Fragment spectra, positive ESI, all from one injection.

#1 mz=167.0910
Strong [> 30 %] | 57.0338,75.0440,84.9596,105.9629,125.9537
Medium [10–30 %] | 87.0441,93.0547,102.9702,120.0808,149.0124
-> Small ions: 93.0547 C3H9O3+, 75.0440 C3H7O2+. RT 2.0 min.

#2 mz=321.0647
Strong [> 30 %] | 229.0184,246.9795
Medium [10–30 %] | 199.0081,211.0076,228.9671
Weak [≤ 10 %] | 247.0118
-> Likely iron adduct ion: FeC15H18N2ONa+. This scan alone may not settle the call. Confidence 0.71. RT 2.0 min.

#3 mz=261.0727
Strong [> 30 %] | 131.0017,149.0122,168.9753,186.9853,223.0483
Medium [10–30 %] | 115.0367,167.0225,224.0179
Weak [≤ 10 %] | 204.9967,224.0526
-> Tentative composition C12H14NaO5+. This ion alone may not settle the call. Some main peaks are unassigned, so the spectrum may be mixed. RT 2.1 min.

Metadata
Organism or sample type: Ceratotherium simum
MS platform: Q Exactive
Material: feces
Extract: 50% methanol
Method: LC-MS/MS, Q Exactive, DDA
Dataset: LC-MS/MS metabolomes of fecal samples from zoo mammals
Tags: Feces
